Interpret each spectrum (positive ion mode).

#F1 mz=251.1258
Large (above 33% of base peak): [251.125 [precursor]	193.084]
Medium (8-33%): [117.091 [C6H13O2+]]
Small (below 8%): [177.031	204.957	159.021]
Call: C12H20NaO4+; most likely C12H20O4 as [M+Na]+. No structure assigned. Confidence 0.71. RT 3.4 min.

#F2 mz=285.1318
Large (above 33% of base peak): [285.132 [precursor]]
Medium (8-33%): [197.078 [C8H14NaO4+ (C4H8O2 lost)]	123.042	137.058	155.068 [C6H12NaO3+]	80.948	211.094 [C9H16NaO4+ (C3H6O2 lost)]	156.011	90.977]
Small (below 8%): [99.996	230.958	97.065 [C6H9O+]]
Call: Best ion formula, uncertain: C12H22NaO6+. Confidence 0.83. RT 3.5 min.

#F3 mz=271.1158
Large (above 33% of base peak): [271.115 [precursor]	197.078 [C8H14NaO4+ (C3H6O2 lost)]]
Medium (8-33%): [123.042	137.058	125.021 [C4H6NaO3+]]
Small (below 8%): [203.066	111.081 [C7H11O+]	97.065 [C6H9O+]	101.060 [C5H9O2+]	139.073 [C6H12NaO2+]	99.044 [C5H7O2+]	83.010 [C2H4NaO2+]	160.940]
Call: Best ion formula, uncertain: C11H20NaO6+. Confidence 0.52. RT 3.5 min.

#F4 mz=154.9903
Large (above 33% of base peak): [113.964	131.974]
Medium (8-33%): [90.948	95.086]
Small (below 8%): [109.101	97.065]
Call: Probably not a sample metabolite as such: iron adduct ion, FeC4H7N2O+. Confidence 0.92. RT 3.6 min.

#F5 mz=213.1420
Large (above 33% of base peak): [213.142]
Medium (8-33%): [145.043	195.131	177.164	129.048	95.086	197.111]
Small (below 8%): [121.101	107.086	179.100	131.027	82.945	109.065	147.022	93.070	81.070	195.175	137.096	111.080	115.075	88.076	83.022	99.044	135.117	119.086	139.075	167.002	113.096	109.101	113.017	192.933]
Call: Losses from the precursor: H2O to 195.131. Small ions: 135.117 C10H15+, 121.101 C9H13+, 107.086 C8H11+, 95.086 C7H11+, 93.070 C7H9+, 81.070 C6H9+. No confident formula. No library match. RT 3.7 min.

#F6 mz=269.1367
Large (above 33% of base peak): [269.136 [precursor]]
Medium (8-33%): [123.042	181.083	211.094 [C9H16NaO4+ (C3H6O lost)]]
Small (below 8%): [123.080	195.099	137.057	165.090 [C10H13O2+]	209.115 [C10H18NaO3+ (C2H4O2 lost)]	163.073 [C8H12NaO2+]	237.110	228.086	80.948	121.102 [C9H13+]	80.023]
Call: C12H22NaO5+; most likely C12H22O5 as [M+Na]+. No structure assigned. Confidence 0.88. RT 3.7 min.

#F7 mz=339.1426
Large (above 33% of base peak): [339.142 [precursor]]
Medium (8-33%): [209.078 [C9H14NaO4+]]
Small (below 8%): [123.042	153.053 [C6H10NaO3+]	187.096 [C9H15O4+]	181.084	265.106 [C14H17O5+ (CH7NaO2 lost)]	223.094 [C10H16NaO4+]	163.074 [C8H12NaO2+]	230.764	179.067	307.772	281.104	277.905	97.985	111.912	118.972]
Call: C15H24NaO7+; most likely C15H24O7 as [M+Na]+. No structure assigned. Confidence 0.90. RT 3.7 min.

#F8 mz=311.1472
Large (above 33% of base peak): [311.147 [precursor]	123.042	237.110]
Medium (8-33%): [181.084	179.068	253.141 [C12H22NaO4+ (C2H2O2 lost)]	193.084	125.021 [C4H6NaO3+]	195.100	251.126 [C12H20NaO4+ (C2H4O2 lost)]]
Small (below 8%): [253.105 [C11H18NaO5+ (C3H6O lost)]	137.058	223.094 [C10H16NaO4+ (C4H8O2 lost)]	123.080	245.106	80.023	293.137 [C14H22NaO5+ (H2O lost)]]
Call: C14H24NaO6+; most likely C14H24O6 as [M+Na]+. No structure assigned. Confidence 0.85. RT 3.8 min.

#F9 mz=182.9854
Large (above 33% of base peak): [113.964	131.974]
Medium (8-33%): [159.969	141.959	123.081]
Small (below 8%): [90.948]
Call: Likely inorganic or metal-containing ion. Confidence 0.80. RT 3.8 min.

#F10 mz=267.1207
Large (above 33% of base peak): [267.120 [precursor]	193.084]
Medium (8-33%): [249.053	209.078 [C9H14NaO4+ (C3H6O lost)]]
Small (below 8%): [179.105 [C9H16NaO2+ (C3H4O3 lost)]	123.042	179.068	221.115 [C11H18NaO3+ (CH2O2 lost)]	231.042	137.057	111.081 [C7H11O+]	249.110 [C12H18NaO4+ (H2O lost)]	213.031	125.021 [C4H6NaO3+]	259.096	170.884	139.075 [C8H11O2+]	195.099	161.796	123.081	142.814	103.047	135.079]
Call: C12H20NaO5+; most likely C12H20O5 as [M+Na]+. No structure assigned. Confidence 0.73. RT 3.9 min.

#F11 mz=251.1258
Large (above 33% of base peak): [251.126 [precursor]	193.084]
Small (below 8%): [163.110 [C9H16NaO+ (C3H4O3 lost)]	177.031	205.120 [C11H18NaO2+ (CH2O2 lost)]	233.060	159.021	161.036	204.958	205.084 [C10H14NaO3+ (C2H6O lost)]	233.116 [C12H18NaO3+ (H2O lost)]]
Call: C12H20NaO4+; most likely C12H20O4 as [M+Na]+. No structure assigned. Confidence 0.70. RT 3.9 min.

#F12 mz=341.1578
Large (above 33% of base peak): [341.158 [precursor]	193.084	123.042	137.057]
Medium (8-33%): [267.121 [C12H20NaO5+ (C3H6O2 lost)]	197.079 [C8H14NaO4+]	209.079 [C9H14NaO4+]	181.084	237.109	211.094 [C9H16NaO4+]	183.063 [C7H12NaO4+]	249.110 [C12H18NaO4+ (C3H8O3 lost)]	179.068]
Small (below 8%): [235.093	207.100 [C10H16NaO3+]	121.063 [C6H10NaO+]	285.818	245.154	161.038	176.840]
Call: C15H26NaO7+; most likely C15H26O7 as [M+Na]+. No structure assigned. Confidence 0.73. RT 4.1 min.

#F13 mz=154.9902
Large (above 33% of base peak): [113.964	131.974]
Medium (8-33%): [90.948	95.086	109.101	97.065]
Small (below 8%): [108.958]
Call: Probably not a sample metabolite as such: iron adduct ion, FeC4H7N2O+. Confidence 0.92. RT 4.1 min.

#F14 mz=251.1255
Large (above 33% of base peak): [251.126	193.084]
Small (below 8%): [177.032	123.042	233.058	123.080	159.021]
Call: C12H20NaO4+; most likely C12H20O4 as [M+Na]+. No structure assigned. Confidence 0.72. RT 4.2 min.

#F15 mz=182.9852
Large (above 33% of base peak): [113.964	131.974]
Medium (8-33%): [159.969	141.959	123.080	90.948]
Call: Likely inorganic or metal-containing ion. Confidence 0.80. RT 4.2 min.

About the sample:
MS platform: Q Exactive
Study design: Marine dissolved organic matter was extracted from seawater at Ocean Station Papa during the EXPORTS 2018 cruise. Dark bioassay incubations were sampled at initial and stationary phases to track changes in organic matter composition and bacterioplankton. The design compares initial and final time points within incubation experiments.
Run details: run type: blank
Data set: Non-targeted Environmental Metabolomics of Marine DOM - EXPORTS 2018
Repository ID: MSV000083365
